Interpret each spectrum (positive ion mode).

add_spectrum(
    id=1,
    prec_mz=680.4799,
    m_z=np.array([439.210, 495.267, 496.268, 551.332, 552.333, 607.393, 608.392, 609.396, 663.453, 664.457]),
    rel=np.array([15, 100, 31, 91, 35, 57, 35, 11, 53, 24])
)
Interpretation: [M+NH4]+ of C42H63O4P; probably Tris(2,4-di-tert-butylphenyl)phosphate, CC(C)(C)c1ccc(OP(=O)(Oc2ccc(C(C)(C)C)cc2C(C)(C)C)Oc2ccc(C(C)(C)C)cc2C(C)(C)C)c(C(C)(C)C)c1 or a near isomer. RT 11.4 min.

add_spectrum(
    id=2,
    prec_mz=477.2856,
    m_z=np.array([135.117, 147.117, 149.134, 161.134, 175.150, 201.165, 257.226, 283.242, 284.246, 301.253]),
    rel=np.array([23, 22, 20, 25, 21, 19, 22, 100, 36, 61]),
    label=["C10H15+", "C11H15+", "", "C12H17+", "", "C15H21+", "C19H29+", "C21H31+", "", "C21H33O+"]
)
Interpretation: Tentative composition C27H41O7+. Class: Steroids and steroid derivatives. RT 5.2 min.

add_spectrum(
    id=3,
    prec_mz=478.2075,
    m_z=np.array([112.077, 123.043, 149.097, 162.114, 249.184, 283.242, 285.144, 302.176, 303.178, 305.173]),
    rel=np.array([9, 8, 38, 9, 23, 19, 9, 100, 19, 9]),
    label=["", "C7H7O2+", "C10H13O+", "", "", "C21H31+", "", "C18H24NO3+", "", ""]
)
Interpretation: Tentative composition C24H32NO9+. RT 4.2 min.

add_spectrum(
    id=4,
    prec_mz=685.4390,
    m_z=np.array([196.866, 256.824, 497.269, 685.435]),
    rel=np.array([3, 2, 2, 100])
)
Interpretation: Tentative composition C42H63NaO4P+. This ion alone may not settle the call. RT 11.4 min.

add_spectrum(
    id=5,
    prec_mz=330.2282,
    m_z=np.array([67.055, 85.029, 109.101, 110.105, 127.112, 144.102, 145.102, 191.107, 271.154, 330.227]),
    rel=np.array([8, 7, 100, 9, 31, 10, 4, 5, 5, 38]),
    label=["C5H7+", "C4H5O2+", "C8H13+", "", "C8H15O+", "C7H14NO2+", "C11H13+", "", "C14H23O5+ (loss of C3H9N)", "C17H32NO5+ (precursor)"]
)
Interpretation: Ion C17H32NO5+, likely [M+H]+ of C17H31NO5; structure open. RT 3.9 min.

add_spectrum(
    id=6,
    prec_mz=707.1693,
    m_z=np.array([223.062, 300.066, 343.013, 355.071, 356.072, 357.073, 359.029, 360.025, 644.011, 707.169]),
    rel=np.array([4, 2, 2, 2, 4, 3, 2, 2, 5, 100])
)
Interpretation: Reads as siloxane background ion. A better scan would help confirm this. RT 9.6 min.

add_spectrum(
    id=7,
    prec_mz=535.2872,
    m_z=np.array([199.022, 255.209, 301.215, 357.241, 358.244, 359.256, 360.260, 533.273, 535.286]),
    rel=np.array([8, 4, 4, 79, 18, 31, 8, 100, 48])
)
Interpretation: Tentative composition C27H44NaO9+. A better scan would help confirm this. RT 4.6 min.

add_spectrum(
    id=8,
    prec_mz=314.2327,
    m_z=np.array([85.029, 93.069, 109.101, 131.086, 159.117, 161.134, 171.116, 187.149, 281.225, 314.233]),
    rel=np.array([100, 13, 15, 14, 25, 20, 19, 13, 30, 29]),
    label=["C4H5O2+", "", "C8H13+", "C10H11+", "C12H15+", "C12H17+", "C13H15+", "C14H19+", "", "C17H32NO4+ (precursor)"]
)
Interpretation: Tentative composition C17H32NO4+. RT 4.3 min.

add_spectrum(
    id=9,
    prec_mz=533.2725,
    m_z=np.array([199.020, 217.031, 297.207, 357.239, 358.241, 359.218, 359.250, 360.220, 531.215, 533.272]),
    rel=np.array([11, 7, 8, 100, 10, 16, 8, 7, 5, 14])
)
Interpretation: Tentative composition C27H42NaO9+. A better scan would help confirm this. RT 5.0 min.

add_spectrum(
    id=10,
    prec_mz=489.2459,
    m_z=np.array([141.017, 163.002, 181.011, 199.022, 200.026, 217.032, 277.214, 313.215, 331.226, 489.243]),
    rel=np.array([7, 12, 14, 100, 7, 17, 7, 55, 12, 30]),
    label=["", "", "C6H6NaO5+", "C6H8NaO6+", "", "C6H10NaO7+", "C16H30NaO2+", "C19H30NaO2+", "C19H32NaO3+", "C25H38NaO8+ (precursor)"]
)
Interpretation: [M+Na]+ of C25H38O8; probably Androsterone glucuronide, CC12CCC3C(CCC4CC(OC5OC(C(=O)O)C(O)C(O)C5O)CCC43C)C1CCC2=O or a near isomer. Class: Steroids and steroid derivatives. RT 4.8 min.
Ranked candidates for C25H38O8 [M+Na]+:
Androsterone glucuronide, CC12CCC3C(CCC4CC(OC5OC(C(=O)O)C(O)C(O)C5O)CCC43C)C1CCC2=O (86%)
5alpha-dihydrotestosterone 17-O-(beta-glucuronate), CC12CCC(=O)CC1CCC1C2CCC2(C)C(OC3OC(C(=O)O)C(O)C(O)C3O)CCC12 (5%)
none of these (9%)

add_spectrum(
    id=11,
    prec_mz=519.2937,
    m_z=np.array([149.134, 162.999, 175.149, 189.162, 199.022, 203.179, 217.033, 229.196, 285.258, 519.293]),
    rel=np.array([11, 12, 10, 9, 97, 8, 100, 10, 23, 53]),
    label=["C11H17+", "", "C13H19+", "", "C6H8NaO6+", "C15H23+", "C6H10NaO7+", "C17H25+", "C21H33+", "C27H44NaO8+ (precursor)"]
)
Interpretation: [M+Na]+ of C27H44O8; probably Pregnanediol glucuronide, CC(O)C1CCC2C3CCC4CC(OC5OC(C(=O)O)C(O)C(O)C5O)CCC4(C)C3CCC12C or a near isomer. Class: Steroids and steroid derivatives. RT 5.1 min.
Ranked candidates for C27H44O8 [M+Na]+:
Pregnanediol glucuronide, CC(O)C1CCC2C3CCC4CC(OC5OC(C(=O)O)C(O)C(O)C5O)CCC4(C)C3CCC12C (71%)
none of these (29%)

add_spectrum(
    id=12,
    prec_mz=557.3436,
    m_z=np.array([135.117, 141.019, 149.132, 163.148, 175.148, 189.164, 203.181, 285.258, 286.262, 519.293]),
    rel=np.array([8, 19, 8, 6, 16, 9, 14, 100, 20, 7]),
    label=["C10H15+", "C6H5O4+", "C11H17+", "C12H19+", "C13H19+", "C14H21+", "C15H23+", "C21H33+", "", ""]
)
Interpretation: Ion C28H49N2O9+, likely [M+NH4]+ of C28H45NO9; structure open. Class: Steroids and steroid derivatives. RT 5.1 min.
Ranked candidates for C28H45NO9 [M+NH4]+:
CC(OC1OC(C(=O)O)C(O)C(O)C1O)C1CCC2C3CCC4CC(OC(N)=O)CCC4(C)C3CCC12C (in silico) (7%)
CC(OC(N)=O)C1CCC2C3CCC4CC(OC5OC(C(=O)O)C(O)C(O)C5O)CCC4(C)C3CCC12C (in silico) (3%)
none of these (90%)

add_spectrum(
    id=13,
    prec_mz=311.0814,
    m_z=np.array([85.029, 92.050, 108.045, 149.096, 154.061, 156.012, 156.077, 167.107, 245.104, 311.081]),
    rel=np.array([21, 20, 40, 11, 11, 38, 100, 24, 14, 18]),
    label=["C4H5O2+", "C6H6N+ from *c1ccc(N)cc1", "C6H6NO+", "C10H13O+", "C6H8N3O2+ from *Nc1cc(OC)nc(OC)n1", "C6H6NO2S+ from *S(=O)(=O)c1ccc(N)cc1", "C6H10N3O2+ from *Nc1cc(OC)nc(OC)n1", "C10H15O2+", "C12H13N4O2+ (loss of H2O2S)", "C12H15N4O4S+ (precursor)"]
)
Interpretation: [M+H]+ of C12H14N4O4S, probably Sulfadimethoxine, COc1cc(NS(=O)(=O)c2ccc(N)cc2)nc(OC)n1. Class: Benzene and substituted derivatives. RT 3.9 min.
Ranked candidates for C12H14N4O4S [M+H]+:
Sulfadimethoxine, COc1cc(NS(=O)(=O)c2ccc(N)cc2)nc(OC)n1 (77%)
sulphamoprine, COc1cc(OC)nc(NS(=O)(=O)c2ccc(N)cc2)n1 (9%)
Sulfadoxine, COc1ncnc(NS(=O)(=O)c2ccc(N)cc2)c1OC (5%)
none of these (9%)

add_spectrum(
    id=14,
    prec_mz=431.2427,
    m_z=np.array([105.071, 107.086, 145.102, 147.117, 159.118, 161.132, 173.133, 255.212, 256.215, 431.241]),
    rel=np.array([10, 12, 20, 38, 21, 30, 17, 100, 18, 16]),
    label=["C8H9+", "C8H11+", "C11H13+", "C11H15+", "C12H15+", "C12H17+", "C13H17+", "C19H27+", "", "C25H35O6+ (precursor)"]
)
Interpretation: [M+H-2H2O]+ of C25H38O8; probably Androsterone glucuronide, CC12CCC3C(CCC4CC(OC5OC(C(=O)O)C(O)C(O)C5O)CCC43C)C1CCC2=O or a near isomer. Class: Steroids and steroid derivatives. RT 4.8 min.
Ranked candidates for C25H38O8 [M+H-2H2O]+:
Androsterone glucuronide, CC12CCC3C(CCC4CC(OC5OC(C(=O)O)C(O)C(O)C5O)CCC43C)C1CCC2=O (81%)
5alpha-dihydrotestosterone 17-O-(beta-glucuronate), CC12CCC(=O)CC1CCC1C2CCC2(C)C(OC3OC(C(=O)O)C(O)C(O)C3O)CCC12 (6%)
none of these (13%)

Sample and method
Organism or sample type: Homo sapiens
MS platform: maXis
Study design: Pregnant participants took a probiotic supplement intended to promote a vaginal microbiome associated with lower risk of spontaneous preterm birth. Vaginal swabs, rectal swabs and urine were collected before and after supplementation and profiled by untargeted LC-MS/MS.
Preparation in this study: Swabs extracted in 90% ethanol; samples injected in 50% MeOH with 1 uM sulfadimethoxine; C18 reversed-phase UHPLC on a Bruker maXis Impact, positive mode MS/MS.
Method: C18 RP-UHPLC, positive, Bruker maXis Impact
Material: urine
Clinical group: pregnant
Treatment: after probiotic supplement
Data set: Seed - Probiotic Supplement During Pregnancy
